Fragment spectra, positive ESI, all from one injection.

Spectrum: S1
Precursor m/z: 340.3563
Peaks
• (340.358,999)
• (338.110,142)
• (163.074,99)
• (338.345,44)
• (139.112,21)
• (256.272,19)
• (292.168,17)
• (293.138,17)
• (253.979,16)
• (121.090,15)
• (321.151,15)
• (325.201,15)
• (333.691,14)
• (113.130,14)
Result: Ion formula probably C22H46NO+. This scan alone may not settle the call. It comes off at 380 s.

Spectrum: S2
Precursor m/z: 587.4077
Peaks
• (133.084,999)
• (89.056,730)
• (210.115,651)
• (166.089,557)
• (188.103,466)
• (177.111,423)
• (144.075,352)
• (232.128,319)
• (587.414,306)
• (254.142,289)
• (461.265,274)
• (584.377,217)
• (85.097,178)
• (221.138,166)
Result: Small ions: 144.075 C5H10N3O2+. It comes off at 352 s.

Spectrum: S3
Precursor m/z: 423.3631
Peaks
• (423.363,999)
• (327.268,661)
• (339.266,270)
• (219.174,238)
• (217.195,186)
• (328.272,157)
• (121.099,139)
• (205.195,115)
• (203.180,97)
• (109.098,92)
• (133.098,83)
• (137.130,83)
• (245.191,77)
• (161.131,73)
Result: Ion C30H47O+, likely [M+H]+ of C30H46O; structure open. Confidence 0.84. It comes off at 360 s.
Assigned peaks: 137.130: C10H17+; 161.131: C12H17+; 203.180: C15H23+; 205.195: C15H25+; 217.195: C16H25+; 219.174: C15H23O+; 245.191: C17H25O+ (C13H22 lost); 327.268: C23H35O+ (C7H12 lost); 339.266: C24H35O+ (C6H12 lost); 423.363: C30H47O+ precursor

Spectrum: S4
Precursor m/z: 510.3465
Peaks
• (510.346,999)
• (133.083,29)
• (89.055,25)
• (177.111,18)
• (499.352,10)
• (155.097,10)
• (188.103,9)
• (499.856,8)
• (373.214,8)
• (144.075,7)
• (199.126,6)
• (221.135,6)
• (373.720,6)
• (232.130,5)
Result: Ion formula probably C28H48NO7+. The call may need more than this one scan. It comes off at 356 s.

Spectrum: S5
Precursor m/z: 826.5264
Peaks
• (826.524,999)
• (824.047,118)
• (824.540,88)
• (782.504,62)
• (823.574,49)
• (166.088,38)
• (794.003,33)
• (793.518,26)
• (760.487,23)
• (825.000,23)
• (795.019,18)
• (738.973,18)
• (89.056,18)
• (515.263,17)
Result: Ion formula probably C46H78NNaO8P+. This ion alone may not settle the call. It comes off at 323 s.

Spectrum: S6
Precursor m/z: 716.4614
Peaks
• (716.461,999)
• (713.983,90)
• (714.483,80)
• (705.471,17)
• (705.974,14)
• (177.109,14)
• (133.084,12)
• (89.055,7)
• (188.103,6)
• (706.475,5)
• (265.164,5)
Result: Ion formula probably C34H70NO12S+. This scan alone may not settle the call. It comes off at 325 s.

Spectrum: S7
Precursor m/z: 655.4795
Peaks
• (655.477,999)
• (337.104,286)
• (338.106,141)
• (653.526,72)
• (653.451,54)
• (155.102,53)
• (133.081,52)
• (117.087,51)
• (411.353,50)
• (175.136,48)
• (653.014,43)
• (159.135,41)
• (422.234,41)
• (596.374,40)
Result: No confident match or formula. It comes off at 377 s.

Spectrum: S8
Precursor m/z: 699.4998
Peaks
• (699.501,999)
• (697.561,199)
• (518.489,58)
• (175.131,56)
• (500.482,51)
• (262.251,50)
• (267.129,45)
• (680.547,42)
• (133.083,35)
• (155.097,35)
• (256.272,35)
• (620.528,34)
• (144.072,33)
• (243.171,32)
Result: Reads as inorganic or metal-containing ion. This scan alone may not settle the call. Confidence 0.66. It comes off at 375 s.

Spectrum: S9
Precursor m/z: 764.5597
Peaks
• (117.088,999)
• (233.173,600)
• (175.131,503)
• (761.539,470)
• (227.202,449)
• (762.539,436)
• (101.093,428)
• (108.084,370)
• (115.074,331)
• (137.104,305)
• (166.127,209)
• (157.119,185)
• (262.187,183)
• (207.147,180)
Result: Ion formula probably C42H79NNaO9+. This ion alone may not settle the call. It comes off at 371 s.

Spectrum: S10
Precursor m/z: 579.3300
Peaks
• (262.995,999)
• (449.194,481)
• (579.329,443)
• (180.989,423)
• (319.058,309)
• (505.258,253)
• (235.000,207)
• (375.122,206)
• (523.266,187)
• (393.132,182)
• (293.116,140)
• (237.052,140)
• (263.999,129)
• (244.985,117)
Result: Ion formula probably C28H52O10P+. This ion alone may not settle the call. Confidence 0.75. It comes off at 319 s.
Assigned peaks: 180.989: C4H6O6P+; 244.985: C8H6O7P+; 393.132: C16H26O9P+ (C12H26O lost); 449.194: C20H34O9P+ (C8H18O lost); 505.258: C24H42O9P+ (C4H10O lost); 523.266: C24H44O10P+ (C4H8 lost); 579.329: C28H52O10P+ precursor

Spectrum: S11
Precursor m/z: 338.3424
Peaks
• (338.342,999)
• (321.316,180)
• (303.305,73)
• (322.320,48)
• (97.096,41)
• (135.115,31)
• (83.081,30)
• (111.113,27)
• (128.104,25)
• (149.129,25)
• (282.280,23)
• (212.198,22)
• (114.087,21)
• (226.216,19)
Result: Tentatively the lipid FA 22:1 amide (C22H43NO, [M+H]+). Confidence 0.50. It comes off at 356 s.
Assigned peaks: 135.115: C10H15+; 212.198: C13H26NO+ (C9H18 lost); 226.216: C14H28NO+ (C8H16 lost); 282.280: C18H36NO+ (C4H8 lost); 303.305: C22H39+ (H2O + NH3 lost); 321.316: C22H41O+ (NH3 lost); 338.342: C22H44NO+ precursor

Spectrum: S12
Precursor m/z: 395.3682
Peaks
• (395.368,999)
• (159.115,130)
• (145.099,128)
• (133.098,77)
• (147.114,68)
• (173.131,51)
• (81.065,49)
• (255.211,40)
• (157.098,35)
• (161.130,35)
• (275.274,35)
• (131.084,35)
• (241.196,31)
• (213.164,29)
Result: Ion formula probably C29H47+. Class: Steroids and steroid derivatives. Confidence 0.88. It comes off at 360 s.
Assigned peaks: 131.084: C10H11+; 145.099: C11H13+; 159.115: C12H15+; 161.130: C12H17+; 173.131: C13H17+; 213.164: C16H21+ (C13H26 lost); 241.196: C18H25+ (C11H22 lost); 255.211: C19H27+ (C10H20 lost); 275.274: C20H35+ (C9H12 lost); 395.368: C29H47+ precursor
Chance of each structure: Ikshusterol, CCC(CCC(C)C1CCC2C3C(O)C=C4CC(O)CCC4(C)C3CCC12C)C(C)C as [M+H-2H2O]+ (19%); Stigmast-4-ene-3,6-diol, CCC(CCC(C)C1CCC2C3CC(O)C4=CC(O)CCC4(C)C3CCC12C)C(C)C as [M+H-2H2O]+ (4%); CCC(CCC(C)C1CCC2C3C=CC4=CC=CCC4(C)C3CCC12C)C(C)C as [M+H]+ (4%); not listed (73%)

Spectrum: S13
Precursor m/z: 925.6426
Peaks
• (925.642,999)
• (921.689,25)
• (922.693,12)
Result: Ion formula probably C46H94NaO16+. This ion alone may not settle the call. It comes off at 334 s.

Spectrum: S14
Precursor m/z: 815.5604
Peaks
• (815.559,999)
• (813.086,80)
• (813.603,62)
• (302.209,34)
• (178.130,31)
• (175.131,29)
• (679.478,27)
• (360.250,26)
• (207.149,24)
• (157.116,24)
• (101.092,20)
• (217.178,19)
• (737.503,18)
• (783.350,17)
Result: Ion formula probably C46H81NaO8P+. This ion alone may not settle the call. It comes off at 383 s.

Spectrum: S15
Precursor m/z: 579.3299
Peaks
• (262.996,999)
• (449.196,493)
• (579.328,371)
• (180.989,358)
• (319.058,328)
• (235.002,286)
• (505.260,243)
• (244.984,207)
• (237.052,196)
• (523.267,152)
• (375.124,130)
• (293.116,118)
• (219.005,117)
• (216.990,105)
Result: Ion formula probably C28H52O10P+. It comes off at 318 s.

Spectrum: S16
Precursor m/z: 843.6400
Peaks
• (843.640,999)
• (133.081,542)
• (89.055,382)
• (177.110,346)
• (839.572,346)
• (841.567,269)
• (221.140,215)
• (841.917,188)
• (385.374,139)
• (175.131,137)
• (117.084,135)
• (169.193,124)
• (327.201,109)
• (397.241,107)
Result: Ion formula probably C44H91O14+. This scan alone may not settle the call. It comes off at 359 s.

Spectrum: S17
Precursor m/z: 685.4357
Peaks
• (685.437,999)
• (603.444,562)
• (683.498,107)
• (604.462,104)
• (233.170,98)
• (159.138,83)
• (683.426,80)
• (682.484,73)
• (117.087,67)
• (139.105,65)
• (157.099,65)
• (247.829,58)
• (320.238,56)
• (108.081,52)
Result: The ion is C42H63NaO4P+. This ion alone may not settle the call. It comes off at 383 s.

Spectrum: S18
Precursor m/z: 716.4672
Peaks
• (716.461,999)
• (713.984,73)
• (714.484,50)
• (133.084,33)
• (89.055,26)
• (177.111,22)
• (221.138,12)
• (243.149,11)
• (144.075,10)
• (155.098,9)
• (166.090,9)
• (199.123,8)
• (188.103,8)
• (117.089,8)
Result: Ion formula probably C34H70NO12S+. This scan alone may not settle the call. It comes off at 325 s.

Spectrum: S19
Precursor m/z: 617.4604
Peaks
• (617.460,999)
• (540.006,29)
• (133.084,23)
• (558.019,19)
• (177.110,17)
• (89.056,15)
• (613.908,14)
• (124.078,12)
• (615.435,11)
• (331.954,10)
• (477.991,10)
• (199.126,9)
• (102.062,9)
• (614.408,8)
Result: The ion is C32H66NaO9+. This ion alone may not settle the call. It comes off at 340 s.

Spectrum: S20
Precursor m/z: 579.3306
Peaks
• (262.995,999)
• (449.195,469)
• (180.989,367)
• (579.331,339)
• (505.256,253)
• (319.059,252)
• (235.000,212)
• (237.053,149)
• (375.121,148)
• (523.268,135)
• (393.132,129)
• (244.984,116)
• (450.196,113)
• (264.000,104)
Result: Ion formula probably C28H52O10P+. Confidence 0.67. It comes off at 318 s.
Assigned peaks: 180.989: C4H6O6P+; 244.984: C8H6O7P+; 393.132: C16H26O9P+ (C12H26O lost); 449.195: C20H34O9P+ (C8H18O lost); 505.256: C24H42O9P+ (C4H10O lost); 523.268: C24H44O10P+ (C4H8 lost); 579.331: C28H52O10P+ precursor

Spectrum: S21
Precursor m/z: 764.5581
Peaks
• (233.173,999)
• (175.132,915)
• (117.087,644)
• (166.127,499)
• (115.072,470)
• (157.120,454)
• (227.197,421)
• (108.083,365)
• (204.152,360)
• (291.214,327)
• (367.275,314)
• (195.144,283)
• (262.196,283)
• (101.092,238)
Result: Ion formula probably C42H79NNaO9+. This ion alone may not settle the call. It comes off at 374 s.

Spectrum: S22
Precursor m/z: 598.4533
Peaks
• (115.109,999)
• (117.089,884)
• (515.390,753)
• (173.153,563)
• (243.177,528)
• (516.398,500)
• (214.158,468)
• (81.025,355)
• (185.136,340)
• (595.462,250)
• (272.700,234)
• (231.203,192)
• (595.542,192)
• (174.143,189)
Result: Ion formula probably C30H64NO10+. This scan alone may not settle the call. Much of the strong signal is not assigned to this ion. It comes off at 377 s.

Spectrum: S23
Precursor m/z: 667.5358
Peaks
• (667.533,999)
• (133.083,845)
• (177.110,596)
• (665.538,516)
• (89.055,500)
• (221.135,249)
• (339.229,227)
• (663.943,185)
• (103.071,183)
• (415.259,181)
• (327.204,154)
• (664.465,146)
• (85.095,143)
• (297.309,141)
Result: Ion formula probably C36H75O10+. It comes off at 363 s.

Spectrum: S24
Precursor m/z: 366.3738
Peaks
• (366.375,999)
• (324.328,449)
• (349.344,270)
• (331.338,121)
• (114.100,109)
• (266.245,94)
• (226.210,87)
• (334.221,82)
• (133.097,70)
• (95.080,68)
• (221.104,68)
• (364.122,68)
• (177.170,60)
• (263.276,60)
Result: Ion formula probably C24H48NO+. It comes off at 381 s.

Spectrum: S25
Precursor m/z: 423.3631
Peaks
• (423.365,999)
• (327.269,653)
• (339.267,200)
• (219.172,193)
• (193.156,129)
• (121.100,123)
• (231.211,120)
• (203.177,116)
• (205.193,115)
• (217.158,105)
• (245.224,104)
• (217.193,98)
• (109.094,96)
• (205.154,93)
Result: Ion C30H47O+, likely [M+H]+ of C30H46O; structure open. Confidence 0.82. It comes off at 361 s.
Assigned peaks: 121.100: C9H13+; 193.156: C13H21O+; 203.177: C15H23+; 205.193: C15H25+; 217.158: C15H21O+; 217.193: C16H25+; 219.172: C15H23O+; 231.211: C17H27+ (C13H20O lost); 245.224: C18H29+ (C12H18O lost); 327.269: C23H35O+ (C7H12 lost); 339.267: C24H35O+ (C6H12 lost); 423.365: C30H47O+ precursor

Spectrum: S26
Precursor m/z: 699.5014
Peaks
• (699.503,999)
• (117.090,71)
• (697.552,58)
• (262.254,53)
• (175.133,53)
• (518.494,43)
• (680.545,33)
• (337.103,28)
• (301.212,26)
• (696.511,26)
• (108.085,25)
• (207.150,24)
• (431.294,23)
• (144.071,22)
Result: Reads as inorganic or metal-containing ion. This scan alone may not settle the call. Confidence 0.74. It comes off at 375 s.

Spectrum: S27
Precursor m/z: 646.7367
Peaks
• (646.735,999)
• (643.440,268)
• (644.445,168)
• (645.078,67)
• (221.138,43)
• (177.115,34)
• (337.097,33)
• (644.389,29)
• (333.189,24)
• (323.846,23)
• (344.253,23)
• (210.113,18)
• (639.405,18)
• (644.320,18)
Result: Unknown. It comes off at 318 s.

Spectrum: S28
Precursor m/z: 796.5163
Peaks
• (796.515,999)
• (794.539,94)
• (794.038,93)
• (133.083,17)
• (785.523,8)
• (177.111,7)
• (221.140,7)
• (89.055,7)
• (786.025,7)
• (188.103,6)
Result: Ion formula probably C45H76NNaO7P+. This ion alone may not settle the call. It comes off at 345 s.

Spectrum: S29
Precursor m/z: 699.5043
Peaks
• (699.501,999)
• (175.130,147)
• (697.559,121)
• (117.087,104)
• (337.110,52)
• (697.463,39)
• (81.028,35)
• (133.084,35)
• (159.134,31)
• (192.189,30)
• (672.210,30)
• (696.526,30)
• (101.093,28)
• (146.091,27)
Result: Reads as inorganic or metal-containing ion. This scan alone may not settle the call. Confidence 0.73. It comes off at 377 s.

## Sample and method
Organism or sample type: Homo sapiens
Instrument: maXis
Clinical group: healthy
Material: skin
Title: DrugMetabolism
Tags: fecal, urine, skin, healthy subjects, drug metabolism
